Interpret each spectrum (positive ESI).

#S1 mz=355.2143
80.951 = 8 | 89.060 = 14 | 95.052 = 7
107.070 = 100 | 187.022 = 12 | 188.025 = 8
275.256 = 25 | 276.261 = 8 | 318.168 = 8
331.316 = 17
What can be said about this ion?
C16H35O6S+; most likely C16H34O6S as [M+H]+. No structure assigned. This scan alone may not settle the call. Estimated probability 0.70. RT = 5.9 min.
Assigned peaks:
275.256 C16H35O3+ (loss of SO3)
107.070 C4H11O3+
89.060 C4H9O2+
Candidates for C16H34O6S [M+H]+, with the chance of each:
2-(2-dodecoxyethoxy)ethyl hydrogen sulfate, CCCCCCCCCCCCOCCOCCOS(=O)(=O)O: 0.29
dodecyl 2-(2-hydroxyethoxy)ethyl sulfate, CCCCCCCCCCCCOS(=O)(=O)OCCOCCO: 0.09
none of these: 0.62

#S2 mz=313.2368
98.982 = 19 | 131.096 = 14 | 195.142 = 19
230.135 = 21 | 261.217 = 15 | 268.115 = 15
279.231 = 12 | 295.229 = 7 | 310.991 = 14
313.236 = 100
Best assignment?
Tentative composition C18H33O4+. RT = 5.9 min

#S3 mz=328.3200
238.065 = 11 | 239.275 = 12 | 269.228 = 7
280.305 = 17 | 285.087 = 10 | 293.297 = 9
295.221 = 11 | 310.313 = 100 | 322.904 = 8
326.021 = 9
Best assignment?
Composition C20H42NO2+; not identified further. RT = 6.0 min

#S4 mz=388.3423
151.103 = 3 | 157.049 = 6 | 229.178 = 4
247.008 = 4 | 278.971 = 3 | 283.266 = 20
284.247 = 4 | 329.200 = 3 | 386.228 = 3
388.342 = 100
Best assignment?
Tentative composition C22H46NO4+. This scan alone may not settle the call. RT = 6.0 min

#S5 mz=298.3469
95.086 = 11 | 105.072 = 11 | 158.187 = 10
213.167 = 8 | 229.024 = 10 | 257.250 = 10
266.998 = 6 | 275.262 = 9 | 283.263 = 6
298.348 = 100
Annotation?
Tentative composition C20H44N+. RT = 6.0 min

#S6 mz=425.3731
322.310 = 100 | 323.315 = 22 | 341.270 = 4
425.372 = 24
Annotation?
Tentatively CCCCCCCCC=CCCCCCCCC(=O)NCCC[N+](C)(C)CC(=O)[O-] or a related isomer (C25H48N2O3, [M+H]+). Estimated probability 0.69. RT = 6.0 min.
Assigned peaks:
425.372 C25H49N2O3+ precursor
322.310 C21H40NO+
Candidates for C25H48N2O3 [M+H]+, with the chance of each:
CCCCCCCCC=CCCCCCCCC(=O)NCCC[N+](C)(C)CC(=O)[O-]: 0.69
none of these: 0.31

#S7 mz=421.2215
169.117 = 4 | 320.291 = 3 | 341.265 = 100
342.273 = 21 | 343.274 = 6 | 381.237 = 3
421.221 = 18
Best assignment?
[M+Na]+ of C18H38O7S; probably 2-[2-(2-dodecoxyethoxy)ethoxy]ethyl hydrogen sulfate, CCCCCCCCCCCCOCCOCCOCCOS(=O)(=O)O or a near isomer. Estimated probability 0.71. RT = 6.0 min.
Assigned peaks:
421.221 C18H38NaO7S+ precursor
341.265 C18H38NaO4+ (loss of SO3)
Candidates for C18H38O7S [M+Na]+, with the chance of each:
2-[2-(2-dodecoxyethoxy)ethoxy]ethyl hydrogen sulfate, CCCCCCCCCCCCOCCOCCOCCOS(=O)(=O)O: 0.71
none of these: 0.29

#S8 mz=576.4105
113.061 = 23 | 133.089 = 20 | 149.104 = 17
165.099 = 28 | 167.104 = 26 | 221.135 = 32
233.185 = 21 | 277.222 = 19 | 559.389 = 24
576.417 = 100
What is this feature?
Fragments with one fitting formula: 113.061 C6H9O2+. Formula: undetermined. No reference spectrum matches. RT = 6.1 min

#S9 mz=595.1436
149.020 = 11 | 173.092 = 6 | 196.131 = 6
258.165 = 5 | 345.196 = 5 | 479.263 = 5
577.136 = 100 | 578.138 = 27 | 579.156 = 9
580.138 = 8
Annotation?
Tentative composition C30H27O13+. This scan alone may not settle the call. Estimated probability 0.77. RT = 6.1 min.
Assigned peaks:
577.136 C30H25O12+ (loss of H2O)

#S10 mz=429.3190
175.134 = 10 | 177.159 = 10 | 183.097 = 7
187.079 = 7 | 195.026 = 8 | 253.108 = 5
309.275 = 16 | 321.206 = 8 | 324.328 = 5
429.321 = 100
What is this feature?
Composition C22H46NaO6+; not identified further. This ion alone may not settle the call. RT = 6.1 min

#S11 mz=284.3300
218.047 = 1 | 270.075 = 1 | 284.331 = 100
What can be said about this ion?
Tentative composition C19H42N+. This scan alone may not settle the call. RT = 6.2 min

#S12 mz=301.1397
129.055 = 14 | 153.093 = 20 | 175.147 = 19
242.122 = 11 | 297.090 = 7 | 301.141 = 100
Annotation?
Tentative composition C16H22NaO4+. This scan alone may not settle the call. RT = 6.2 min

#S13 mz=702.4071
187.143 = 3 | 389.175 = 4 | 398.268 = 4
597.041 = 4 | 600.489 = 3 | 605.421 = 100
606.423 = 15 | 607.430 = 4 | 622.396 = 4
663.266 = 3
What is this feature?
Tentative composition C30H65NNaO13S+. This ion alone may not settle the call. Estimated probability 0.64. RT = 6.2 min.
Assigned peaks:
622.396 C29H61NNaO9S+ (loss of CH4O4)
605.421 C30H62NaO10+ (loss of H3NO3S)

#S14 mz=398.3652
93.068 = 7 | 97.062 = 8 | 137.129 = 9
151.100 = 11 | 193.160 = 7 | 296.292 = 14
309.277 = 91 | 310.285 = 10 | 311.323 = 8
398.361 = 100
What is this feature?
Tentative composition C24H48NO3+. This scan alone may not settle the call. Estimated probability 0.89. RT = 6.2 min.
Assigned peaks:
398.361 C24H48NO3+ precursor
309.277 C20H37O2+ (loss of C4H11NO)
151.100 C9H13NO+•

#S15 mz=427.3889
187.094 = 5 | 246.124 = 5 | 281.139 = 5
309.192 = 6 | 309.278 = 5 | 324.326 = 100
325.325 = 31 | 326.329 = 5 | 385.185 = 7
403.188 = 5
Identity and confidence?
Tentatively carboxymethyl-dimethyl-[3-(octadecanoylamino)propyl]azanium, CCCCCCCCCCCCCCCCCC(=O)NCCC[N+](C)(C)CC(=O)[O-] or a related isomer (C25H50N2O3, [M+H]+). This scan alone may not settle the call. Estimated probability 0.55. RT = 6.4 min.
Assigned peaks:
324.326 C21H42NO+
309.278 C20H37O2+
Candidates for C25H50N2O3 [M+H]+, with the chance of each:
carboxymethyl-dimethyl-[3-(octadecanoylamino)propyl]azanium, CCCCCCCCCCCCCCCCCC(=O)NCCC[N+](C)(C)CC(=O)[O-]: 0.55
CC(C)CCCCCCCCCCCCCCC(=O)NCCC[N+](C)(C)CC(=O)[O-]: 0.04
none of these: 0.41

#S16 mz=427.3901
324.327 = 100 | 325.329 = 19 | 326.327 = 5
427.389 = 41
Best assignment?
Tentatively carboxymethyl-dimethyl-[3-(octadecanoylamino)propyl]azanium, CCCCCCCCCCCCCCCCCC(=O)NCCC[N+](C)(C)CC(=O)[O-] or a related isomer (C25H50N2O3, [M+H]+). This scan alone may not settle the call. Estimated probability 0.55. RT = 6.4 min.
Assigned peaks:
427.389 C25H51N2O3+ precursor
324.327 C21H42NO+
Candidates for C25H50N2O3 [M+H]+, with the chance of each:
carboxymethyl-dimethyl-[3-(octadecanoylamino)propyl]azanium, CCCCCCCCCCCCCCCCCC(=O)NCCC[N+](C)(C)CC(=O)[O-]: 0.55
CC(C)CCCCCCCCCCCCCCC(=O)NCCC[N+](C)(C)CC(=O)[O-]: 0.04
none of these: 0.41

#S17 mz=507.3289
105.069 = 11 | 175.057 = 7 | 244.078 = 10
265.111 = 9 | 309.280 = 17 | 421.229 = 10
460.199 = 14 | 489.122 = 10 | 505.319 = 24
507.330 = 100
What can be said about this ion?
Tentative composition C27H48NaO7+. This ion alone may not settle the call. RT = 6.4 min

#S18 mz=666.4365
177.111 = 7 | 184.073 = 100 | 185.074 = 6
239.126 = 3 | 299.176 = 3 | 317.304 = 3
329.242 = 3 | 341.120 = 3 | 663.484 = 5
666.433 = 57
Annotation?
Tentative composition C33H65NO10P+. Estimated probability 0.65. RT = 6.4 min.
Assigned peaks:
666.433 C33H65NO10P+ precursor
184.073 C5H15NO4P+
177.111 C8H17O4+

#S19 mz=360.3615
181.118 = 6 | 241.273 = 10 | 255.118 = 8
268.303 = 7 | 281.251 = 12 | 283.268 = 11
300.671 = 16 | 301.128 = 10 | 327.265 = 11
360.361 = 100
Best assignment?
Tentative composition C25H46N+. RT = 6.5 min

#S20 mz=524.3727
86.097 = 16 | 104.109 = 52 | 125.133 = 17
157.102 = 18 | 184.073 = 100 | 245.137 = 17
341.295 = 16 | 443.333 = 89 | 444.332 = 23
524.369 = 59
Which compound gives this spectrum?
Tentative composition C26H55NO7P+. RT = 6.5 min

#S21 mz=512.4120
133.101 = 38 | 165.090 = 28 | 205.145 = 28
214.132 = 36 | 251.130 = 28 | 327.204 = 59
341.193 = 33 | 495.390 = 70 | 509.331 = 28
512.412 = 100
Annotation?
Composition C26H58NO8+; not identified further. This scan alone may not settle the call. RT = 6.5 min

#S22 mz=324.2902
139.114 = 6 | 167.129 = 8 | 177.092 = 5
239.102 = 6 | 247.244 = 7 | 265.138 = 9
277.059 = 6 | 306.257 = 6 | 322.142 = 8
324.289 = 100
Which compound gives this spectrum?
Composition C20H38NO2+; not identified further. This scan alone may not settle the call. RT = 6.5 min

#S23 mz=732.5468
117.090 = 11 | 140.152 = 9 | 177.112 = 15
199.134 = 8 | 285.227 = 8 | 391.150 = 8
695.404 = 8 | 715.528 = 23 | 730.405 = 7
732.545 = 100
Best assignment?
Tentative composition C36H78NO13+. This scan alone may not settle the call. RT = 6.5 min

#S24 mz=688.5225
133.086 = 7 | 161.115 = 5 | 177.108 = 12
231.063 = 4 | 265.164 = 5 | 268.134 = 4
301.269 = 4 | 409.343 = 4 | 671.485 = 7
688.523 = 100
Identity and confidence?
Tentative composition C34H74NO12+. This scan alone may not settle the call. RT = 6.5 min

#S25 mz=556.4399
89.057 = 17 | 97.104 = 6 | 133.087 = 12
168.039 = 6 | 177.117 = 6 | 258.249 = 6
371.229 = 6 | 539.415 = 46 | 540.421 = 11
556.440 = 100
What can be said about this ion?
Tentative composition C32H62NO4S+. RT = 6.6 min

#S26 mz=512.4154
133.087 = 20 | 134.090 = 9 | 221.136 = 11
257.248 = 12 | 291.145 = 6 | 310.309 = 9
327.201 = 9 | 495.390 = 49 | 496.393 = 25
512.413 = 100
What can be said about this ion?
[M+NH4]+ of C26H54O8; probably Dodecylheptaglycol, CCCCCCCCCCCCOCCOCCOCCOCCOCCOCCOCCO or a near isomer. Estimated probability 0.71. RT = 6.6 min.
Assigned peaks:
512.413 C26H58NO8+ precursor
495.390 C26H55O8+ (loss of NH3)
327.201 C14H31O8+
257.248 C16H33O2+
133.087 C6H13O3+
Candidates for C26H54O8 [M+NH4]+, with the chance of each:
Dodecylheptaglycol, CCCCCCCCCCCCOCCOCCOCCOCCOCCOCCOCCO: 0.71
none of these: 0.29

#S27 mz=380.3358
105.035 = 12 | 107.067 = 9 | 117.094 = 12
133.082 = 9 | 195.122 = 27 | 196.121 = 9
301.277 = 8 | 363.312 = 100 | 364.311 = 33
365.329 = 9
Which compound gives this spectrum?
[M+NH4]+ of C20H42O5; probably 3,6,9,12-Tetraoxatetracosan-1-ol, CCCCCCCCCCCCOCCOCCOCCOCCO or a near isomer. This scan alone may not settle the call. Estimated probability 0.76. RT = 6.6 min.
Assigned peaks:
363.312 C20H43O5+ (loss of NH3)
195.122 C8H19O5+
Candidates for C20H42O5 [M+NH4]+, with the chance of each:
3,6,9,12-Tetraoxatetracosan-1-ol, CCCCCCCCCCCCOCCOCCOCCOCCO: 0.76
none of these: 0.24

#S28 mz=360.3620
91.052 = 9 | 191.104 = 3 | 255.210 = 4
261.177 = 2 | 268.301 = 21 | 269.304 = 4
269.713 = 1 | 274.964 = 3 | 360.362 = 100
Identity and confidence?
Composition C25H46N+; not identified further. This scan alone may not settle the call. RT = 6.7 min

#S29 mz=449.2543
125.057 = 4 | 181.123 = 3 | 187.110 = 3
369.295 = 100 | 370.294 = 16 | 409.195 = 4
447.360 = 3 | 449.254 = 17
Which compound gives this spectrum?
[M+Na]+ of C20H42O7S; probably 2-[2-(2-tetradecoxyethoxy)ethoxy]ethyl hydrogen sulfate, CCCCCCCCCCCCCCOCCOCCOCCOS(=O)(=O)O or a near isomer. Class: Organic sulfuric acids and derivatives. Estimated probability 0.77. RT = 6.7 min.
Assigned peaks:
449.254 C20H42NaO7S+ precursor
369.295 C20H42NaO4+ (loss of SO3)
Candidates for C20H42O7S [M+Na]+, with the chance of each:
2-[2-(2-tetradecoxyethoxy)ethoxy]ethyl hydrogen sulfate, CCCCCCCCCCCCCCOCCOCCOCCOS(=O)(=O)O: 0.77
none of these: 0.23

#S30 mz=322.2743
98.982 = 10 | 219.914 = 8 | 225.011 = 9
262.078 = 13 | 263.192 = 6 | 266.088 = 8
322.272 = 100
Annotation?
Tentative composition C20H36NO2+. RT = 6.7 min

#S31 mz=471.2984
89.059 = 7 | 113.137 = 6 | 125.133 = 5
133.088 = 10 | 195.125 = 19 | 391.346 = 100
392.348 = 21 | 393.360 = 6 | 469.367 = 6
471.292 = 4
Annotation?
Tentative composition C22H47O8S+. This scan alone may not settle the call. Some main peaks are unassigned, so the spectrum may be mixed. RT = 6.8 min

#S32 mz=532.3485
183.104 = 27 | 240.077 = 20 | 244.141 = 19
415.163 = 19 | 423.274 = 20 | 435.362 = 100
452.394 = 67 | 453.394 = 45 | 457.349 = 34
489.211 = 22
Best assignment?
Tentative composition C24H54NO9S+. This scan alone may not settle the call. RT = 6.8 min

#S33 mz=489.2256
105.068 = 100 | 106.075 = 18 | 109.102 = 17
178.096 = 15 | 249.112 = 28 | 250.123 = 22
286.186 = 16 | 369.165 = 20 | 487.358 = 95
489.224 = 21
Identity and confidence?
Tentative composition C30H33O6+. This ion alone may not settle the call. Some main peaks are unassigned, so the spectrum may be mixed. RT = 6.9 min

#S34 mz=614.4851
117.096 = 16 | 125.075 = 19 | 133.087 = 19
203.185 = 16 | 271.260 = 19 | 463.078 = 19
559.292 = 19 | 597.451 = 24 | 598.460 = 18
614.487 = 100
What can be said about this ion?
Tentative composition C31H68NO10+. This scan alone may not settle the call. RT = 6.9 min

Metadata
Organism or sample type: Homo sapiens
Acquired on: maXis
Preparation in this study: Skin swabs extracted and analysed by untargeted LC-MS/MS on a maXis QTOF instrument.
Clinical group: psoriasis
Material: skin swab
Project: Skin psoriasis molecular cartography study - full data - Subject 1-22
Tags: Skin, Psoriasis
